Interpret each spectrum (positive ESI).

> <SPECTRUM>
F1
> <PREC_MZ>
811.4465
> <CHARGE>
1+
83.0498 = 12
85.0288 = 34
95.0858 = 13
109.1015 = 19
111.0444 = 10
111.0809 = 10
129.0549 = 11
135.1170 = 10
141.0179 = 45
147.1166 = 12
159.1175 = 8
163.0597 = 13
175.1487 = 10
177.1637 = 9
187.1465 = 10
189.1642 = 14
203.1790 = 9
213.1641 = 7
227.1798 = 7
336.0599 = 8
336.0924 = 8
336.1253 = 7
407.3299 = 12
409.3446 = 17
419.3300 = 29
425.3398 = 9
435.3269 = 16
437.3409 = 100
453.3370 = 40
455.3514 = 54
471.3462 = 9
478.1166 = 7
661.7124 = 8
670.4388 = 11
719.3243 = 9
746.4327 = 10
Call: Ion C42H67O15+, likely [M+H]+ of C42H66O15; structure open. Elutes at 6.2 min.
Peak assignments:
  471.3462 C30H47O4+
  455.3514 C30H47O3+
  453.3370 C30H45O3+
  437.3409 C30H45O2+
  435.3269 C30H43O2+
  425.3398 C29H45O2+
  419.3300 C30H43O+
  407.3299 C29H43O+
  227.1798 C17H23+
  213.1641 C16H21+
  203.1790 C15H23+
  189.1642 C14H21+
  177.1637 C13H21+
  175.1487 C13H19+
  163.0597 C6H11O5+
  159.1175 C12H15+
  147.1166 C11H15+
  141.0179 C6H5O4+
  135.1170 C10H15+
  129.0549 C6H9O3+
  111.0809 C7H11O+
  111.0444 C6H7O2+
  109.1015 C8H13+
  95.0858 C7H11+
  85.0288 C4H5O2+
  83.0498 C5H7O+

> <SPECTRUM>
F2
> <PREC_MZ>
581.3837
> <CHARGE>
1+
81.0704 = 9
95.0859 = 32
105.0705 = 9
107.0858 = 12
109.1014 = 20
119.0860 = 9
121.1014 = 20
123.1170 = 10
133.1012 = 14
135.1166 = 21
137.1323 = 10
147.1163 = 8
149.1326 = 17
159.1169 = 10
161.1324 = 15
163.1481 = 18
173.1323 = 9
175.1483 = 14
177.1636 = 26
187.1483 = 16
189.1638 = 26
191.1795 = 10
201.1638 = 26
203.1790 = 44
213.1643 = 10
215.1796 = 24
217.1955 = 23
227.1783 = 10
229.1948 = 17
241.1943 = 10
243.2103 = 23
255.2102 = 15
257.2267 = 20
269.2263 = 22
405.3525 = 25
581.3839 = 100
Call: Best ion formula, uncertain: C36H53O6+. Elutes at 6.2 min.
Peak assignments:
  581.3839 C36H53O6+ precursor
  405.3525 C30H45+ (C6H8O6 lost)
  269.2263 C20H29+
  257.2267 C19H29+
  255.2102 C19H27+
  243.2103 C18H27+
  241.1943 C18H25+
  229.1948 C17H25+
  217.1955 C16H25+
  215.1796 C16H23+
  213.1643 C16H21+
  203.1790 C15H23+
  201.1638 C15H21+
  191.1795 C14H23+
  189.1638 C14H21+
  187.1483 C14H19+
  177.1636 C13H21+
  175.1483 C13H19+
  173.1323 C13H17+
  163.1481 C12H19+
  161.1324 C12H17+
  159.1169 C12H15+
  149.1326 C11H17+
  147.1163 C11H15+
  137.1323 C10H17+
  135.1166 C10H15+
  133.1012 C10H13+
  123.1170 C9H15+
  121.1014 C9H13+
  119.0860 C9H11+
  109.1014 C8H13+
  107.0858 C8H11+
  105.0705 C8H9+
  95.0859 C7H11+
  81.0704 C6H9+

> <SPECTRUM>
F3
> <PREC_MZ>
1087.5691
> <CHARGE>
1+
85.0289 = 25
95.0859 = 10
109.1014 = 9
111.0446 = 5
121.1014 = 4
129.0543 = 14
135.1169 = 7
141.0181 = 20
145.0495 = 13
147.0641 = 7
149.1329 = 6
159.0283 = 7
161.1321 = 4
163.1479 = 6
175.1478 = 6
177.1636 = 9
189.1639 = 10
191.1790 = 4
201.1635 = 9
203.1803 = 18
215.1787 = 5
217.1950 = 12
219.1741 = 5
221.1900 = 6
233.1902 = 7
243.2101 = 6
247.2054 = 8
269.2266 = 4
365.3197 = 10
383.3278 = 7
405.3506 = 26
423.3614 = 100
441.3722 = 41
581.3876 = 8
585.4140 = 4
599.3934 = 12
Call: Ion C54H87O22+, likely [M+H-H2O]+ of C54H88O23; structure open. Elutes at 6.2 min.
Possible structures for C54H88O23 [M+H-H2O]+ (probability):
  20% Primulic acid, CC1OC(OC2C(OC3CCC4(C)C(CCC5(C)C4CC=C4C6CC(C)(C)CCC6(CO)C(O)CC45C)C3(C)C)OC(C(=O)O)C(OC3OC(COC4OC(CO)C(O)C(O)C4O)C(O)C(O)C3O)C2O)C(O)C(O)C1O
  80% something else
Peak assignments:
  599.3934 C36H55O7+
  441.3722 C30H49O2+
  423.3614 C30H47O+
  405.3506 C30H45+
  365.3197 C27H41+
  269.2266 C20H29+
  247.2054 C17H27O+
  243.2101 C18H27+
  233.1902 C16H25O+
  221.1900 C15H25O+
  219.1741 C15H23O+
  217.1950 C16H25+
  215.1787 C16H23+
  203.1803 C15H23+
  201.1635 C15H21+
  191.1790 C14H23+
  189.1639 C14H21+
  177.1636 C13H21+
  175.1478 C13H19+
  163.1479 C12H19+
  161.1321 C12H17+
  159.0283 C6H7O5+
  149.1329 C11H17+
  145.0495 C6H9O4+
  141.0181 C6H5O4+
  135.1169 C10H15+
  129.0543 C6H9O3+
  121.1014 C9H13+
  111.0446 C6H7O2+
  109.1014 C8H13+
  95.0859 C7H11+
  85.0289 C4H5O2+

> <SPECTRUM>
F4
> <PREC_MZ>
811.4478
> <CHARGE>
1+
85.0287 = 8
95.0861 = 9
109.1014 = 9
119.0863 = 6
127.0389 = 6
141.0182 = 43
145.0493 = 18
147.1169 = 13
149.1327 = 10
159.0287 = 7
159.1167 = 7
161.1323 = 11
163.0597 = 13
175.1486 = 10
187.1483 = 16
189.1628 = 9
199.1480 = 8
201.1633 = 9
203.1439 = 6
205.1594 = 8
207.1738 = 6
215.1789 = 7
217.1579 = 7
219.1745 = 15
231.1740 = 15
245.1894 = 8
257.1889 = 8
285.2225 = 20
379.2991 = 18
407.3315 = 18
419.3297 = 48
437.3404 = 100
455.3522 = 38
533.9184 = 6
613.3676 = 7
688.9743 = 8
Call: Ion C42H67O15+, likely [M+H]+ of C42H66O15; structure open. Elutes at 6.3 min.
Possible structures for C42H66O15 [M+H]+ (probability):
  12% Azukisaponin III, CC1(C(=O)O)CCC2(C)CCC3(C)C(=CCC4C5(C)CCC(OC6OC(C(=O)O)C(O)C(O)C6OC6OC(CO)C(O)C(O)C6O)C(C)(CO)C5CCC43C)C2C1
  88% something else
Peak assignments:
  455.3522 C30H47O3+
  437.3404 C30H45O2+
  419.3297 C30H43O+
  407.3315 C29H43O+
  379.2991 C27H39O+
  285.2225 C20H29O+
  245.1894 C17H25O+
  231.1740 C16H23O+
  219.1745 C15H23O+
  217.1579 C15H21O+
  215.1789 C16H23+
  207.1738 C14H23O+
  205.1594 C14H21O+
  203.1439 C14H19O+
  201.1633 C15H21+
  199.1480 C15H19+
  187.1483 C14H19+
  175.1486 C13H19+
  163.0597 C6H11O5+
  161.1323 C12H17+
  159.1167 C12H15+
  159.0287 C6H7O5+
  149.1327 C11H17+
  147.1169 C11H15+
  145.0493 C6H9O4+
  141.0182 C6H5O4+
  127.0389 C6H7O3+
  119.0863 C9H11+
  109.1014 C8H13+
  95.0861 C7H11+
  85.0287 C4H5O2+

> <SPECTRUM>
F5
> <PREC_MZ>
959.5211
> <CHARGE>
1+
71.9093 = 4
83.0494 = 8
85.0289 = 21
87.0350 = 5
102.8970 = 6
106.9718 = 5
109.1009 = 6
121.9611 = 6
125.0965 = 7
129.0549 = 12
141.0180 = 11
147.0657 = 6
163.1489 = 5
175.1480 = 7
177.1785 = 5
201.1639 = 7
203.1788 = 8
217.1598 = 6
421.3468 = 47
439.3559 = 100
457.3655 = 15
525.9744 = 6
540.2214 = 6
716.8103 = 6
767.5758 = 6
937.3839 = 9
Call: Ion C48H79O19+, likely [M+H]+ of C48H78O19; structure open. Elutes at 6.3 min.
Possible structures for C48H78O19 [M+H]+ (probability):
  7% CC1OC(OC2C(OC3C(OC4CCC5(C)C(CCC6(C)C5CC=C5C7CC(C)(CO)CC(O)C7(C)CCC56C)C4(C)CO)OC(C(=O)O)C(O)C3O)OC(CO)C(O)C2O)C(O)C(O)C1O
  4% soyasaponin A3, CC1OC(OC2C(OC3C(OC4CCC5(C)C(CCC6(C)C5CC=C5C7CC(C)(C)C(O)C(O)C7(C)CCC56C)C4(C)CO)OC(C(=O)O)C(O)C3O)OC(CO)C(O)C2O)C(O)C(O)C1O
  89% something else
Peak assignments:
  439.3559 C30H47O2+
  421.3468 C30H45O+
  217.1598 C15H21O+
  203.1788 C15H23+
  201.1639 C15H21+
  175.1480 C13H19+
  163.1489 C12H19+
  147.0657 C6H11O4+
  141.0180 C6H5O4+
  129.0549 C6H9O3+
  125.0965 C8H13O+
  109.1009 C8H13+
  85.0289 C4H5O2+
  83.0494 C5H7O+

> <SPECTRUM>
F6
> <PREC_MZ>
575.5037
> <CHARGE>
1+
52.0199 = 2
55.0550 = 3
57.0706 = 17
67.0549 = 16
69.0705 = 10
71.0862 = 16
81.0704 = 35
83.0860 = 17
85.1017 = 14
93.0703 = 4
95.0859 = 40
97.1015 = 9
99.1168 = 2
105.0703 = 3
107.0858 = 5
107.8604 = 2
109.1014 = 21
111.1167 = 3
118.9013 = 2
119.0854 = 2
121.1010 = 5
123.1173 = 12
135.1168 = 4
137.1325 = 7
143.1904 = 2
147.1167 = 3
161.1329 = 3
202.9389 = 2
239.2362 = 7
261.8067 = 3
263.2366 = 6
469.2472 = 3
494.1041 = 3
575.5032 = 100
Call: Ion C37H67O4+, likely [M+H-H2O]+ of C37H68O5; structure open. Elutes at 6.3 min.
Peak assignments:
  575.5032 C37H67O4+ precursor
  263.2366 C18H31O+
  239.2362 C16H31O+
  161.1329 C12H17+
  147.1167 C11H15+
  137.1325 C10H17+
  135.1168 C10H15+
  123.1173 C9H15+
  121.1010 C9H13+
  119.0854 C9H11+
  111.1167 C8H15+
  109.1014 C8H13+
  107.0858 C8H11+
  105.0703 C8H9+
  99.1168 C7H15+
  97.1015 C7H13+
  95.0859 C7H11+
  93.0703 C7H9+
  85.1017 C6H13+
  83.0860 C6H11+
  81.0704 C6H9+
  71.0862 C5H11+
  69.0705 C5H9+
  67.0549 C5H7+
  57.0706 C4H9+
  55.0550 C4H7+

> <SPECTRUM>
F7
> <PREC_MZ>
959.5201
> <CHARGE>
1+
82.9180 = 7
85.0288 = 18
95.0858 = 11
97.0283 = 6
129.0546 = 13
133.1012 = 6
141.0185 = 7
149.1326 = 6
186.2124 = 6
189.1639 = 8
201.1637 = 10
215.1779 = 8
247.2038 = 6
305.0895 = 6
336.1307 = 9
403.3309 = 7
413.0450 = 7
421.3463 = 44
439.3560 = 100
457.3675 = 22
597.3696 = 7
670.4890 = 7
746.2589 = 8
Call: Ion C48H79O19+, likely [M+H]+ of C48H78O19; structure open. Elutes at 6.3 min.
Possible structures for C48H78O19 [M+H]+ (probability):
  30% CC1OC(OC2C(OC3C(OC4CCC5(C)C(CCC6(C)C5CC=C5C7CC(C)(CO)CC(O)C7(C)CCC56C)C4(C)CO)OC(C(=O)O)C(O)C3O)OC(CO)C(O)C2O)C(O)C(O)C1O
  11% soyasaponin A3, CC1OC(OC2C(OC3C(OC4CCC5(C)C(CCC6(C)C5CC=C5C7CC(C)(C)C(O)C(O)C7(C)CCC56C)C4(C)CO)OC(C(=O)O)C(O)C3O)OC(CO)C(O)C2O)C(O)C(O)C1O
  7% CC1OC(OC2C(OC3C(OC4CCC5(C)C(CCC6(C)C5CC=C5C7CC(C)(C)CC(O)C7(C)C(O)CC56C)C4(C)CO)OC(C(=O)O)C(O)C3O)OC(CO)C(O)C2O)C(O)C(O)C1O
  52% something else
Peak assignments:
  457.3675 C30H49O3+
  439.3560 C30H47O2+
  421.3463 C30H45O+
  201.1637 C15H21+
  189.1639 C14H21+
  149.1326 C11H17+
  141.0185 C6H5O4+
  133.1012 C10H13+
  129.0546 C6H9O3+
  97.0283 C5H5O2+
  95.0858 C7H11+
  85.0288 C4H5O2+

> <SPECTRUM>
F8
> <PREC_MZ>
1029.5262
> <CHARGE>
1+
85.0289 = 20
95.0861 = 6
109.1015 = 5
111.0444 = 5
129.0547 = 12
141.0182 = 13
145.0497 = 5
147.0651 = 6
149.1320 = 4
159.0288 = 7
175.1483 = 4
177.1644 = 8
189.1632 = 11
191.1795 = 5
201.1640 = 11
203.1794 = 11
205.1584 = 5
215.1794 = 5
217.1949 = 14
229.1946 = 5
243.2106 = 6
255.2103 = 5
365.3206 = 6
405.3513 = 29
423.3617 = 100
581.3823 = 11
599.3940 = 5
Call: [M+H]+ of C51H80O21; probably Pisumsaponin I, CC1OC(OC2C(OC3C(OC4CCC5(C)C(CCC6(C)C5CC=C5C7CC(C)(C)CC(OC(=O)CC(=O)O)C7(C)CCC56C)C4(C)CO)OC(C(=O)O)C(O)C3O)OC(CO)C(O)C2O)C(O)C(O)C1O or a near isomer. Class: Prenol lipids. Elutes at 6.4 min.
Possible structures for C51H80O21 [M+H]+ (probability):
  8% Pisumsaponin I, CC1OC(OC2C(OC3C(OC4CCC5(C)C(CCC6(C)C5CC=C5C7CC(C)(C)CC(OC(=O)CC(=O)O)C7(C)CCC56C)C4(C)CO)OC(C(=O)O)C(O)C3O)OC(CO)C(O)C2O)C(O)C(O)C1O
  6% 3-(4'O-Malonyl)Rha(1-2)Gal(1-2)GluA-Soyasaponenol B( NMR), CC1OC(OC2C(OC3C(OC4CCC5(C)C(CCC6(C)C5CC=C5C7CC(C)(C)CC(O)C7(C)CCC56C)C4(C)CO)OC(C(=O)O)C(O)C3O)OC(CO)C(O)C2O)C(O)C(O)C1OC(=O)CC(=O)O
  86% something else
Peak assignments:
  599.3940 C36H55O7+
  581.3823 C36H53O6+
  423.3617 C30H47O+
  405.3513 C30H45+
  365.3206 C27H41+
  255.2103 C19H27+
  243.2106 C18H27+
  229.1946 C17H25+
  217.1949 C16H25+
  215.1794 C16H23+
  205.1584 C14H21O+
  203.1794 C15H23+
  201.1640 C15H21+
  191.1795 C14H23+
  189.1632 C14H21+
  177.1644 C13H21+
  175.1483 C13H19+
  159.0288 C6H7O5+
  149.1320 C11H17+
  147.0651 C6H11O4+
  145.0497 C6H9O4+
  141.0182 C6H5O4+
  129.0547 C6H9O3+
  111.0444 C6H7O2+
  109.1015 C8H13+
  95.0861 C7H11+
  85.0289 C4H5O2+

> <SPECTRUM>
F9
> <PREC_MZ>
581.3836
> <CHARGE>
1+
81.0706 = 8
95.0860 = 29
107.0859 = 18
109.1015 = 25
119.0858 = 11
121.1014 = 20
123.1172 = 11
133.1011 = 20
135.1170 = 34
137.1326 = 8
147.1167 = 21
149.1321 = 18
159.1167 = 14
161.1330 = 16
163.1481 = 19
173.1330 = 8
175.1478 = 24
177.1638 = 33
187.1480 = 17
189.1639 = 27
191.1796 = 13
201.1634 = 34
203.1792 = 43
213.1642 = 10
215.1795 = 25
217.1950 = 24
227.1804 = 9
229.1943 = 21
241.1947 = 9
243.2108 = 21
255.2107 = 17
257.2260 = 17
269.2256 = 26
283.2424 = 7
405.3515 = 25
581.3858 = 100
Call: Best ion formula, uncertain: C36H53O6+. Elutes at 6.4 min.
Peak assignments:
  581.3858 C36H53O6+ precursor
  405.3515 C30H45+ (C6H8O6 lost)
  283.2424 C21H31+
  269.2256 C20H29+
  257.2260 C19H29+
  255.2107 C19H27+
  243.2108 C18H27+
  241.1947 C18H25+
  229.1943 C17H25+
  227.1804 C17H23+
  217.1950 C16H25+
  215.1795 C16H23+
  213.1642 C16H21+
  203.1792 C15H23+
  201.1634 C15H21+
  191.1796 C14H23+
  189.1639 C14H21+
  187.1480 C14H19+
  177.1638 C13H21+
  175.1478 C13H19+
  173.1330 C13H17+
  163.1481 C12H19+
  161.1330 C12H17+
  159.1167 C12H15+
  149.1321 C11H17+
  147.1167 C11H15+
  137.1326 C10H17+
  135.1170 C10H15+
  133.1011 C10H13+
  123.1172 C9H15+
  121.1014 C9H13+
  119.0858 C9H11+
  109.1015 C8H13+
  107.0859 C8H11+
  95.0860 C7H11+
  81.0706 C6H9+

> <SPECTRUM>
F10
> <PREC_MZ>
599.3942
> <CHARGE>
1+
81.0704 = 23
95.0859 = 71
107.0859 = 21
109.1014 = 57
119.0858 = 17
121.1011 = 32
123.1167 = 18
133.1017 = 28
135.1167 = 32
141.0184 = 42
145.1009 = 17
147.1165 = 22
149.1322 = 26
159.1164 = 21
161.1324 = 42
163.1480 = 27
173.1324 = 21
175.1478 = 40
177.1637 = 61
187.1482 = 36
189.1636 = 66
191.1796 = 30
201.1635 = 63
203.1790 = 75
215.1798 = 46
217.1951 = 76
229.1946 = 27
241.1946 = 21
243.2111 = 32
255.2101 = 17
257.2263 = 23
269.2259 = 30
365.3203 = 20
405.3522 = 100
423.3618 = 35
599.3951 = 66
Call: Tentatively soyasapogenol B 3-O-beta-glucuronide, CC1(C)CC(O)C2(C)CCC3(C)C(=CCC4C5(C)CCC(OC6OC(C(=O)O)C(O)C(O)C6O)C(C)(CO)C5CCC43C)C2C1 or a related isomer (C36H58O9, [M+H-2H2O]+). Elutes at 6.4 min.
Possible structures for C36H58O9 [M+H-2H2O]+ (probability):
  24% soyasapogenol B 3-O-beta-glucuronide, CC1(C)CC(O)C2(C)CCC3(C)C(=CCC4C5(C)CCC(OC6OC(C(=O)O)C(O)C(O)C6O)C(C)(CO)C5CCC43C)C2C1
  76% something else
Peak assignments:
  599.3951 C36H55O7+ precursor
  423.3618 C30H47O+ (C6H8O6 lost)
  405.3522 C30H45+ (C6H10O7 lost)
  365.3203 C27H41+
  269.2259 C20H29+
  257.2263 C19H29+
  255.2101 C19H27+
  243.2111 C18H27+
  241.1946 C18H25+
  229.1946 C17H25+
  217.1951 C16H25+
  215.1798 C16H23+
  203.1790 C15H23+
  201.1635 C15H21+
  191.1796 C14H23+
  189.1636 C14H21+
  187.1482 C14H19+
  177.1637 C13H21+
  175.1478 C13H19+
  173.1324 C13H17+
  163.1480 C12H19+
  161.1324 C12H17+
  159.1164 C12H15+
  149.1322 C11H17+
  147.1165 C11H15+
  145.1009 C11H13+
  141.0184 C6H5O4+
  135.1167 C10H15+
  133.1017 C10H13+
  123.1167 C9H15+
  121.1011 C9H13+
  119.0858 C9H11+
  109.1014 C8H13+
  107.0859 C8H11+
  95.0859 C7H11+
  81.0704 C6H9+

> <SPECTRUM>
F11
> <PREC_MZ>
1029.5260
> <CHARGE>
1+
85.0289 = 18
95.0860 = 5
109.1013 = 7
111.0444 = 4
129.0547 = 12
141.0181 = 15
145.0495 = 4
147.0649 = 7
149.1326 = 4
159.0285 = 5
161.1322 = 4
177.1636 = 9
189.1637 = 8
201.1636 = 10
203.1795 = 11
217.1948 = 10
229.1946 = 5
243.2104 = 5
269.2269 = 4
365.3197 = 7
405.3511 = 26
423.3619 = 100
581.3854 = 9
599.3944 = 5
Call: [M+H]+ of C51H80O21; probably Pisumsaponin I, CC1OC(OC2C(OC3C(OC4CCC5(C)C(CCC6(C)C5CC=C5C7CC(C)(C)CC(OC(=O)CC(=O)O)C7(C)CCC56C)C4(C)CO)OC(C(=O)O)C(O)C3O)OC(CO)C(O)C2O)C(O)C(O)C1O or a near isomer. Class: Prenol lipids. Elutes at 6.4 min.
Possible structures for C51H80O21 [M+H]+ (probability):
  8% Pisumsaponin I, CC1OC(OC2C(OC3C(OC4CCC5(C)C(CCC6(C)C5CC=C5C7CC(C)(C)CC(OC(=O)CC(=O)O)C7(C)CCC56C)C4(C)CO)OC(C(=O)O)C(O)C3O)OC(CO)C(O)C2O)C(O)C(O)C1O
  6% 3-(4'O-Malonyl)Rha(1-2)Gal(1-2)GluA-Soyasaponenol B( NMR), CC1OC(OC2C(OC3C(OC4CCC5(C)C(CCC6(C)C5CC=C5C7CC(C)(C)CC(O)C7(C)CCC56C)C4(C)CO)OC(C(=O)O)C(O)C3O)OC(CO)C(O)C2O)C(O)C(O)C1OC(=O)CC(=O)O
  86% something else
Peak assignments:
  599.3944 C36H55O7+
  581.3854 C36H53O6+
  423.3619 C30H47O+
  405.3511 C30H45+
  365.3197 C27H41+
  269.2269 C20H29+
  243.2104 C18H27+
  229.1946 C17H25+
  217.1948 C16H25+
  203.1795 C15H23+
  201.1636 C15H21+
  189.1637 C14H21+
  177.1636 C13H21+
  161.1322 C12H17+
  159.0285 C6H7O5+
  149.1326 C11H17+
  147.0649 C6H11O4+
  145.0495 C6H9O4+
  141.0181 C6H5O4+
  129.0547 C6H9O3+
  111.0444 C6H7O2+
  109.1013 C8H13+
  95.0860 C7H11+
  85.0289 C4H5O2+

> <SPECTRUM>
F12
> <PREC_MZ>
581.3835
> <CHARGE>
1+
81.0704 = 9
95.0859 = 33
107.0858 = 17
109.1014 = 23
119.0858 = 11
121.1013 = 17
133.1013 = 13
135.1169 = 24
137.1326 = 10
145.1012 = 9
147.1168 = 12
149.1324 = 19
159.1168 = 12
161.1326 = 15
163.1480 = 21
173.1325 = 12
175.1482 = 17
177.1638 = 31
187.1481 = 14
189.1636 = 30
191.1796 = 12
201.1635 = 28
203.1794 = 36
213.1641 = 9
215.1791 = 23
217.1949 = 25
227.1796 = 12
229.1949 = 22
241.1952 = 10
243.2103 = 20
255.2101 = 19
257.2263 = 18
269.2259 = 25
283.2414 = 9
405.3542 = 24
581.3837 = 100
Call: Best ion formula, uncertain: C36H53O6+. Elutes at 6.4 min.
Peak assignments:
  581.3837 C36H53O6+ precursor
  405.3542 C30H45+ (C6H8O6 lost)
  283.2414 C21H31+
  269.2259 C20H29+
  257.2263 C19H29+
  255.2101 C19H27+
  243.2103 C18H27+
  241.1952 C18H25+
  229.1949 C17H25+
  227.1796 C17H23+
  217.1949 C16H25+
  215.1791 C16H23+
  213.1641 C16H21+
  203.1794 C15H23+
  201.1635 C15H21+
  191.1796 C14H23+
  189.1636 C14H21+
  187.1481 C14H19+
  177.1638 C13H21+
  175.1482 C13H19+
  173.1325 C13H17+
  163.1480 C12H19+
  161.1326 C12H17+
  159.1168 C12H15+
  149.1324 C11H17+
  147.1168 C11H15+
  145.1012 C11H13+
  137.1326 C10H17+
  135.1169 C10H15+
  133.1013 C10H13+
  121.1013 C9H13+
  119.0858 C9H11+
  109.1014 C8H13+
  107.0858 C8H11+
  95.0859 C7H11+
  81.0704 C6H9+

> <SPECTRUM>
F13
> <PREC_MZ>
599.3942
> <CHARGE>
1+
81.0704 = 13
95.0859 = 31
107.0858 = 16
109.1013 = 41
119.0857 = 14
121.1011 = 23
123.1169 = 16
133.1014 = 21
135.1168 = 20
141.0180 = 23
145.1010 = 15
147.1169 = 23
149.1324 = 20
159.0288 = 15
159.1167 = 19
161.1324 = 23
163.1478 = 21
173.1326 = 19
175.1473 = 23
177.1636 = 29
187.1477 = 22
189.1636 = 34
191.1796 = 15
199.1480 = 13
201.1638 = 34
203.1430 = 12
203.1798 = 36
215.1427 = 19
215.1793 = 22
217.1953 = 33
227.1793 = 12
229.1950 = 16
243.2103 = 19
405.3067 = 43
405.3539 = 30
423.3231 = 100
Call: Composition C36H55O7+; not identified further. Elutes at 6.4 min.
Peak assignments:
  405.3539 C30H45+ (C6H10O7 lost)
  243.2103 C18H27+
  229.1950 C17H25+
  227.1793 C17H23+
  217.1953 C16H25+
  215.1793 C16H23+
  215.1427 C15H19O+
  203.1798 C15H23+
  203.1430 C14H19O+
  201.1638 C15H21+
  199.1480 C15H19+
  191.1796 C14H23+
  189.1636 C14H21+
  187.1477 C14H19+
  177.1636 C13H21+
  173.1326 C13H17+
  163.1478 C12H19+
  161.1324 C12H17+
  159.1167 C12H15+
  159.0288 C6H7O5+
  149.1324 C11H17+
  147.1169 C11H15+
  145.1010 C11H13+
  141.0180 C6H5O4+
  135.1168 C10H15+
  133.1014 C10H13+
  123.1169 C9H15+
  121.1011 C9H13+
  119.0857 C9H11+
  109.1013 C8H13+
  107.0858 C8H11+
  95.0859 C7H11+
  81.0704 C6H9+

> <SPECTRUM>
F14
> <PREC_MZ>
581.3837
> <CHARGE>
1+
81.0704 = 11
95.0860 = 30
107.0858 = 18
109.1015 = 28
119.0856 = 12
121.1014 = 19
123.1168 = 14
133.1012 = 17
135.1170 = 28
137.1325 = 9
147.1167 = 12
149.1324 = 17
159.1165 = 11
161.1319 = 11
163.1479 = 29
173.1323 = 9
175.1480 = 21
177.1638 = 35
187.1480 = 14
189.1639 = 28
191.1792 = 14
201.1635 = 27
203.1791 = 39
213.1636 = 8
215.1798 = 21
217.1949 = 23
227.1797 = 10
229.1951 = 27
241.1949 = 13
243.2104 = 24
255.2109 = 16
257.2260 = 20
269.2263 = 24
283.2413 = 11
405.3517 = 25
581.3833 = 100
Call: Best ion formula, uncertain: C36H53O6+. Elutes at 6.6 min.
Peak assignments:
  581.3833 C36H53O6+ precursor
  405.3517 C30H45+ (C6H8O6 lost)
  283.2413 C21H31+
  269.2263 C20H29+
  257.2260 C19H29+
  255.2109 C19H27+
  243.2104 C18H27+
  241.1949 C18H25+
  229.1951 C17H25+
  227.1797 C17H23+
  217.1949 C16H25+
  215.1798 C16H23+
  213.1636 C16H21+
  203.1791 C15H23+
  201.1635 C15H21+
  191.1792 C14H23+
  189.1639 C14H21+
  187.1480 C14H19+
  177.1638 C13H21+
  175.1480 C13H19+
  173.1323 C13H17+
  163.1479 C12H19+
  161.1319 C12H17+
  159.1165 C12H15+
  149.1324 C11H17+
  147.1167 C11H15+
  137.1325 C10H17+
  135.1170 C10H15+
  133.1012 C10H13+
  123.1168 C9H15+
  121.1014 C9H13+
  119.0856 C9H11+
  109.1015 C8H13+
  107.0858 C8H11+
  95.0860 C7H11+
  81.0704 C6H9+

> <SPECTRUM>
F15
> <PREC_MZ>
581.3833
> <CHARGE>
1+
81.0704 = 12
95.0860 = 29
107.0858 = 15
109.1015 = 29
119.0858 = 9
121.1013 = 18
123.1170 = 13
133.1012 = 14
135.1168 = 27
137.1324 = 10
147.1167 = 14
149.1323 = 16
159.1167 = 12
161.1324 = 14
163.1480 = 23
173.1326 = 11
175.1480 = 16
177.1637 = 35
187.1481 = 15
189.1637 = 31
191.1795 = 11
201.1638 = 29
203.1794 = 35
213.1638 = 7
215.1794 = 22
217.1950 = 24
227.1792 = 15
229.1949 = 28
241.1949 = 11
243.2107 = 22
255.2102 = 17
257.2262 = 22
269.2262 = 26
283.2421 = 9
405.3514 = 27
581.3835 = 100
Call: Best ion formula, uncertain: C36H53O6+. Elutes at 6.6 min.
Peak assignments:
  581.3835 C36H53O6+ precursor
  405.3514 C30H45+ (C6H8O6 lost)
  283.2421 C21H31+
  269.2262 C20H29+
  257.2262 C19H29+
  255.2102 C19H27+
  243.2107 C18H27+
  241.1949 C18H25+
  229.1949 C17H25+
  227.1792 C17H23+
  217.1950 C16H25+
  215.1794 C16H23+
  213.1638 C16H21+
  203.1794 C15H23+
  201.1638 C15H21+
  191.1795 C14H23+
  189.1637 C14H21+
  187.1481 C14H19+
  177.1637 C13H21+
  175.1480 C13H19+
  173.1326 C13H17+
  163.1480 C12H19+
  161.1324 C12H17+
  159.1167 C12H15+
  149.1323 C11H17+
  147.1167 C11H15+
  137.1324 C10H17+
  135.1168 C10H15+
  133.1012 C10H13+
  123.1170 C9H15+
  121.1013 C9H13+
  119.0858 C9H11+
  109.1015 C8H13+
  107.0858 C8H11+
  95.0860 C7H11+
  81.0704 C6H9+

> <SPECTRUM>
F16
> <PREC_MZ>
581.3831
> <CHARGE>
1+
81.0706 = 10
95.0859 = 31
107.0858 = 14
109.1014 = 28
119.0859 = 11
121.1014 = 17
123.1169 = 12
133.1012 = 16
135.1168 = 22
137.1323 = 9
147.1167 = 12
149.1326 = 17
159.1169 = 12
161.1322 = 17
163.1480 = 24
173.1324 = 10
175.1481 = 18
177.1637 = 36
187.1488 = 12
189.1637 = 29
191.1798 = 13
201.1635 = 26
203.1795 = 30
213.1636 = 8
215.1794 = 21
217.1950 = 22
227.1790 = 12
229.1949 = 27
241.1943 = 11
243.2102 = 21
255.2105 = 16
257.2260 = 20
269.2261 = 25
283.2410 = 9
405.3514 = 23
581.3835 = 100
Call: Best ion formula, uncertain: C36H53O6+. Elutes at 6.6 min.
Peak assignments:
  581.3835 C36H53O6+ precursor
  405.3514 C30H45+ (C6H8O6 lost)
  283.2410 C21H31+
  269.2261 C20H29+
  257.2260 C19H29+
  255.2105 C19H27+
  243.2102 C18H27+
  241.1943 C18H25+
  229.1949 C17H25+
  227.1790 C17H23+
  217.1950 C16H25+
  215.1794 C16H23+
  213.1636 C16H21+
  203.1795 C15H23+
  201.1635 C15H21+
  191.1798 C14H23+
  189.1637 C14H21+
  187.1488 C14H19+
  177.1637 C13H21+
  175.1481 C13H19+
  173.1324 C13H17+
  163.1480 C12H19+
  161.1322 C12H17+
  159.1169 C12H15+
  149.1326 C11H17+
  147.1167 C11H15+
  137.1323 C10H17+
  135.1168 C10H15+
  133.1012 C10H13+
  123.1169 C9H15+
  121.1014 C9H13+
  119.0859 C9H11+
  109.1014 C8H13+
  107.0858 C8H11+
  95.0859 C7H11+
  81.0706 C6H9+

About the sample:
Organism or sample type: Trifolium repens
Acquired on: Orbitrap Fusion
Setting: botanical garden, adult live plants
Study: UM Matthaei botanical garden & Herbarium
